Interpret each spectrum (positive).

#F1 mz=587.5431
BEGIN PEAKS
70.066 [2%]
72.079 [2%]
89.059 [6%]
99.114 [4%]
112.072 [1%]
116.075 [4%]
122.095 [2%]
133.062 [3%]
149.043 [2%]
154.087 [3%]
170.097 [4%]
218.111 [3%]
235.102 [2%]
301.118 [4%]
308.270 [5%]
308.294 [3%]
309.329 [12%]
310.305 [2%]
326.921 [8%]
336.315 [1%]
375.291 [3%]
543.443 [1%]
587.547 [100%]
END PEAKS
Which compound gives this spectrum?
The ion is C36H72N2NaO2+. This ion alone may not settle the call. tR 3.4 min.

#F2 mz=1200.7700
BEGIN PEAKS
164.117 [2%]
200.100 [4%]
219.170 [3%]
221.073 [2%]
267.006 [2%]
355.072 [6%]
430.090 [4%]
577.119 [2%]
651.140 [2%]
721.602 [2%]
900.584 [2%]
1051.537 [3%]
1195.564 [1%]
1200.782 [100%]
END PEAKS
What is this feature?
Likely Antioxidant 1010, CC(C)(C)c1cc(CCC(=O)OCC(COC(=O)CCc2cc(C(C)(C)C)c(O)c(C(C)(C)C)c2)(COC(=O)CCc2cc(C(C)(C)C)c(O)c(C(C)(C)C)c2)COC(=O)CCc2cc(C(C)(C)C)c(O)c(C(C)(C)C)c2)cc(C(C)(C)C)c1O (C73H108O12, [M+Na]+). Likely class: Carboxylic acids and derivatives. The selected precursor is its M+1 isotope peak. (p = 0.82). tR 3.4 min.

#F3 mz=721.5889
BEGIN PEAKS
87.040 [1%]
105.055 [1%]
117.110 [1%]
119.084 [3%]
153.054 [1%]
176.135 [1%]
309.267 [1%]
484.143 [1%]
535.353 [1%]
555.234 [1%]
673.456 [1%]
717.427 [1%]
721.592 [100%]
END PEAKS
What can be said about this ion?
Best ion formula, uncertain: C51H77O2+. This scan alone may not settle the call. tR 3.5 min.

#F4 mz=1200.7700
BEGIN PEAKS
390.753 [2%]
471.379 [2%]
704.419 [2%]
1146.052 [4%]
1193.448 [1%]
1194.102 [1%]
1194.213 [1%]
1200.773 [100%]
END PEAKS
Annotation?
Best ion formula, uncertain: C73H108NaO12+. The selected precursor is its M+1 isotope peak. tR 3.4 min.

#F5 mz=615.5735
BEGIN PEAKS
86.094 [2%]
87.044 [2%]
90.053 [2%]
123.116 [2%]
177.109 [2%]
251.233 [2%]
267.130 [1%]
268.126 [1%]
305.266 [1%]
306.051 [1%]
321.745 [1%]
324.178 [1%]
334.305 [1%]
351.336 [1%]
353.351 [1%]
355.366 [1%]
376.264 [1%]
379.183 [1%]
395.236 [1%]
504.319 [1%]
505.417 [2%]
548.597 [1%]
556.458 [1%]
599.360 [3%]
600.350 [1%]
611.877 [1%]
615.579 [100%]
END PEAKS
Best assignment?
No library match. No formula scored well. Low-mass fragments fit 90.053 C3H8NO2+, 87.044 C4H7O2+. tR 3.5 min.

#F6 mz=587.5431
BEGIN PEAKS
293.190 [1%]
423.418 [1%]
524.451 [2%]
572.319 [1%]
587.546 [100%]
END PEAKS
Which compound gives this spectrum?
The ion is C36H72N2NaO2+. This ion alone may not settle the call. tR 3.4 min.

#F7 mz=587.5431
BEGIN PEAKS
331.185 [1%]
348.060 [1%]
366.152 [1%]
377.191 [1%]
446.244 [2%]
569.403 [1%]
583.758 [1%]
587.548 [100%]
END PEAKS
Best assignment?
The ion is C36H72N2NaO2+. This ion alone may not settle the call. tR 3.4 min.

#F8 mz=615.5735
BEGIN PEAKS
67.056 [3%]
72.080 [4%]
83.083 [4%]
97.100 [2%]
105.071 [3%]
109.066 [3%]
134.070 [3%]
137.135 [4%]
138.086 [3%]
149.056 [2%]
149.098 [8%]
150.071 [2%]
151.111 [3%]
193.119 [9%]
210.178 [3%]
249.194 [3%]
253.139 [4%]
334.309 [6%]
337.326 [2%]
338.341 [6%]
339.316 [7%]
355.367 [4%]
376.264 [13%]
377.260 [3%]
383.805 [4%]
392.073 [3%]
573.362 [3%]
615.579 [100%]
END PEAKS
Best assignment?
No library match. No formula scored well. Low-mass fragments fit 109.066 C7H9O+, 97.100 C7H13+, 72.080 C4H10N+. tR 3.5 min.

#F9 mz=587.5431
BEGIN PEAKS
92.047 [2%] <C4H7NNa+>
281.245 [2%]
331.185 [3%]
332.187 [2%]
353.342 [2%] <C23H45O2+>
422.386 [1%]
587.547 [100%] <precursor>
END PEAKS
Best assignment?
Best ion formula, uncertain: C36H72N2NaO2+. This ion alone may not settle the call. (p = 0.82). tR 3.5 min.

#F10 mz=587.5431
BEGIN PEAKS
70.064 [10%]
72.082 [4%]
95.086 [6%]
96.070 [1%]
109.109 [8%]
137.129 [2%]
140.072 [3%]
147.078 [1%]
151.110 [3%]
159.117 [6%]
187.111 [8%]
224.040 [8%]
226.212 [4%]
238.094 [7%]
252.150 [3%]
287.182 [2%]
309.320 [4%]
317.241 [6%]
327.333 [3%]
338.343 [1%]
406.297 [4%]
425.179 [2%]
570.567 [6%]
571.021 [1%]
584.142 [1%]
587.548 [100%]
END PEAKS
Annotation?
Best ion formula, uncertain: C36H72N2NaO2+. This ion alone may not settle the call. tR 3.5 min.

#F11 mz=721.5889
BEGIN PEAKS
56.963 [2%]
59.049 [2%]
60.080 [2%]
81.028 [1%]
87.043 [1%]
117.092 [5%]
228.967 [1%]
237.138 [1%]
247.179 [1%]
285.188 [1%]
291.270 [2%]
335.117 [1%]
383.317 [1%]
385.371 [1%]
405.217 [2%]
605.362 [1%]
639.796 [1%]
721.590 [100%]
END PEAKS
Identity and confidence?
Best ion formula, uncertain: C51H77O2+. This scan alone may not settle the call. tR 3.5 min.

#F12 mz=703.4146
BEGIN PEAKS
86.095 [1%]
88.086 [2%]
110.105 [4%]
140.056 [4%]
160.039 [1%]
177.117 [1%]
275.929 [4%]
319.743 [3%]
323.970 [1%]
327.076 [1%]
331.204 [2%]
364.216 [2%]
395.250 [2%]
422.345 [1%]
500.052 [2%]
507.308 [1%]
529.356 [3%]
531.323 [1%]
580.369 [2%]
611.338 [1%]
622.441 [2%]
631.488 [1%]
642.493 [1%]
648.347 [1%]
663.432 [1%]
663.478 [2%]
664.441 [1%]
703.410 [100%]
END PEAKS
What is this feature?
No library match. No formula scored well. Low-mass fragments fit 88.086 C3H10N3+, 86.095 C5H12N+. Commonly read as 86.095 (leucine or isoleucine immonium), though other structures fit. tR 3.4 min.

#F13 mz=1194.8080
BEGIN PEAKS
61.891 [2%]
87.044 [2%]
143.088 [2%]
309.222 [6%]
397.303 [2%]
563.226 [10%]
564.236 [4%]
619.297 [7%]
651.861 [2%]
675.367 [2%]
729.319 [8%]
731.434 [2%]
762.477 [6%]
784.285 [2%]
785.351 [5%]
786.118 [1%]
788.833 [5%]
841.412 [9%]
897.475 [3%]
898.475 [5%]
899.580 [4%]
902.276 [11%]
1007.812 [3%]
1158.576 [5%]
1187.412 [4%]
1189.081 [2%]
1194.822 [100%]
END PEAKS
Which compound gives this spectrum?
Best ion formula, uncertain: C73H112NO12+. This ion alone may not settle the call. tR 3.4 min.

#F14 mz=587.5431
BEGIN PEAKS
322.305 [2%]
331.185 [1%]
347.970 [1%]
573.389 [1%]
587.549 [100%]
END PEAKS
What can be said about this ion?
Best ion formula, uncertain: C36H72N2NaO2+. This ion alone may not settle the call. tR 3.5 min.

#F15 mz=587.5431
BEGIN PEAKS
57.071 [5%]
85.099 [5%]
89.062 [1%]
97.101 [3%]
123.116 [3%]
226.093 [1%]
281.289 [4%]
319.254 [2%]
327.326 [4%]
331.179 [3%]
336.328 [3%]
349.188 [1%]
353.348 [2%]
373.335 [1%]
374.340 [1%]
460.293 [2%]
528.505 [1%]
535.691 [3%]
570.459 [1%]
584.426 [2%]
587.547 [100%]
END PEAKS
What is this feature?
Best ion formula, uncertain: C36H72N2NaO2+. This ion alone may not settle the call. tR 3.5 min.

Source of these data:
Organism: Antarctic bacteria
Acquired on: Agilent QTOF
Treatment: sodium nitroprusside (SNP)
Medium: ISP2
Study: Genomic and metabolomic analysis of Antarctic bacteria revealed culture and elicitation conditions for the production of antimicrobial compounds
